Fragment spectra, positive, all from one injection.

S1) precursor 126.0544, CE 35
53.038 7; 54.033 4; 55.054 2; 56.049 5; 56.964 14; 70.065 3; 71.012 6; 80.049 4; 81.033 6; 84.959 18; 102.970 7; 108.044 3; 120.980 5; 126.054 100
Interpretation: Likely formula C6H7NO2 ([M+H]+, ion C6H8NO2+). RT 11.1 min.

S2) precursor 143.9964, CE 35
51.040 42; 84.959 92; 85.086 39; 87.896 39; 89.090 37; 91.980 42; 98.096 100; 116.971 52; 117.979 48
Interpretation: Likely inorganic or metal-containing ion. This scan alone may not settle the call. Confidence 0.78. RT 11.1 min.

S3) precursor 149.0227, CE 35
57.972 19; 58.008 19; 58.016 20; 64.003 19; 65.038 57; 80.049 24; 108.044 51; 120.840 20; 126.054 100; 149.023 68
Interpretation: Ion formula probably C8H5O3+. Some main peaks are unassigned, so the spectrum may be mixed. RT 11.1 min.

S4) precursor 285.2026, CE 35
59.005 25; 70.065 86 <C4H8N+>; 77.091 27; 285.203 100 <C12H25N6O2+ precursor>
Interpretation: Likely formula C12H24N6O2 ([M+H]+, ion C12H25N6O2+). Likely class: Carboxylic acids and derivatives. This scan alone may not settle the call. Confidence 0.93. RT 11.0 min.
Chance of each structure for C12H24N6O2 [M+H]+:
- N=C(N)NCCCCNC(=O)C1CCCN1C(=O)CN (in silico) (0.20)
- none of these (0.80)

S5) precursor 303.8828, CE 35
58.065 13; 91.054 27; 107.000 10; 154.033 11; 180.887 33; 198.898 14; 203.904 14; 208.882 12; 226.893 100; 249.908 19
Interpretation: Likely inorganic or metal-containing ion. Confidence 0.80. RT 11.0 min.

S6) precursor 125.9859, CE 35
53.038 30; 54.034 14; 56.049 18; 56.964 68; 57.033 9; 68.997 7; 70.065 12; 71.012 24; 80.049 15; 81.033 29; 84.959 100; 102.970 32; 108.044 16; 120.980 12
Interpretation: Probably not a sample metabolite as such: calcium adduct ion, CaC3H4NO2+. Confidence 0.65. The spectrum may be mixed. RT 11.1 min.

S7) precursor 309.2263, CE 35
58.009 23; 59.001 21; 59.049 100 <C3H7O+>; 96.922 22; 100.089 22; 226.849 21; 257.876 27
Interpretation: Tentatively PPG (5), CC(O)COC(C)COC(C)COC(C)COC(C)CO (C15H32O6, [M+H]+). Confidence 0.57. RT 11.1 min.
Chance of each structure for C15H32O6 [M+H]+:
- PPG (5), CC(O)COC(C)COC(C)COC(C)COC(C)CO (0.57)
- none of these (0.43)

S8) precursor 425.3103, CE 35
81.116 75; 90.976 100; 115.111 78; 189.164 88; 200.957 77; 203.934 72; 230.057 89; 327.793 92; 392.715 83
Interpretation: Ion formula probably C21H45O8+. This scan alone may not settle the call. Some main peaks are unassigned, so the spectrum may be mixed. RT 11.0 min.

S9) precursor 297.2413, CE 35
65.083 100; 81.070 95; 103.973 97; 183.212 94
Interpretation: Ion formula probably C18H33O3+. RT 11.1 min.

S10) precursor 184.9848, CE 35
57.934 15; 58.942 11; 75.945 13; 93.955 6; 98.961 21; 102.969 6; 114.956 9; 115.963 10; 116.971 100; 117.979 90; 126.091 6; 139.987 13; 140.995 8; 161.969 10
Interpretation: Likely inorganic or metal-containing ion. Confidence 0.80. RT 11.0 min.

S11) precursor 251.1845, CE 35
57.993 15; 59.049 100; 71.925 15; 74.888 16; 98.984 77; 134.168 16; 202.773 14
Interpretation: Ion formula probably C12H27O5+. This scan alone may not settle the call. Some main peaks are unassigned, so the spectrum may be mixed. RT 11.0 min.

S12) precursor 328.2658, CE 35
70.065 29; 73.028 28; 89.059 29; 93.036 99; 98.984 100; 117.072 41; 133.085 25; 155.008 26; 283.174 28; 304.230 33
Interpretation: No annotation. The spectrum may be mixed. RT 11.1 min.

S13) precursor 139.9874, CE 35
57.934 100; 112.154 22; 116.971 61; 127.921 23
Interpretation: Likely inorganic or metal-containing ion. Confidence 0.65. RT 11.0 min.

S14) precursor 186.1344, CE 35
57.070 39 <C4H9+>; 67.909 14; 70.065 100 <C4H8N+>; 72.080 15 <C4H10N+>; 112.087 20 <C5H10N3+ (C2H6N2O lost)>; 119.003 14; 161.901 14; 173.087 13
Interpretation: Ion formula probably C7H16N5O+. Confidence 0.68. The spectrum may be mixed. RT 11.1 min.

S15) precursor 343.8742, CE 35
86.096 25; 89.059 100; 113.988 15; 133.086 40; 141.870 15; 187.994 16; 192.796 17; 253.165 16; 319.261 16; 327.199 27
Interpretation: Unassigned. The spectrum may be mixed. RT 11.1 min.

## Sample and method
Species: Homo sapiens
Mass spectrometer: Obitrap ID-X Tribrid
Decomposition stage: Skeletonised
Clinical group: deceased body donor
Material: tibial bone
Time: 834 days post-mortem
Method: HILIC, positive ESI, metabolomics
Dataset: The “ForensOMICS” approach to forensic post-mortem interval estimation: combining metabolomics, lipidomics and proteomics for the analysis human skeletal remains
